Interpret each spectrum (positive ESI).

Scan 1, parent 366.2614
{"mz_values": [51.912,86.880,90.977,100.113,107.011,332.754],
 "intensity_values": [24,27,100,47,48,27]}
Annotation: Composition C19H37NNaO4+; not identified further. This ion alone may not settle the call. Some main peaks are unassigned, so the spectrum may be mixed. RT = 9.5 min

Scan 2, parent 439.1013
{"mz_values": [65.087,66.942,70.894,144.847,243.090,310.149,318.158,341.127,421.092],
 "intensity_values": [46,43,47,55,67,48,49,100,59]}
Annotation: C17H20N4O8P+; most likely C17H19N4O8P as [M+H]+. No structure assigned. Some main peaks are unassigned, so the spectrum may be mixed. RT = 13.3 min

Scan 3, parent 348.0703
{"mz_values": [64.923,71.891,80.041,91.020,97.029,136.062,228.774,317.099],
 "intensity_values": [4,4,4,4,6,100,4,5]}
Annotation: Tentatively adenosine 5'-monophosphate, Nc1ncnc2c1ncn2C1OC(COP(=O)(O)O)C(O)C1O (C10H14N5O7P, [M+H]+). Estimated probability 0.61. RT = 13.9 min.
Structure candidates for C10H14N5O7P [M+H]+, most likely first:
- adenosine 5'-monophosphate, Nc1ncnc2c1ncn2C1OC(COP(=O)(O)O)C(O)C1O (61%)
- 2'-Adenylic acid, Nc1ncnc2c1ncn2C1OC(CO)C(O)C1OP(=O)(O)O (5%)
- 3'-AMP, Nc1ncnc2c1ncn2C1OC(CO)C(OP(=O)(O)O)C1O (3%)
- none of these (31%)
Fragment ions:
- 136.062 C5H6N5+
- 97.029 C5H5O2+

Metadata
Acquired on: Thermo Fusion
This injection: material: metabolite standards; run type: standard
Dataset: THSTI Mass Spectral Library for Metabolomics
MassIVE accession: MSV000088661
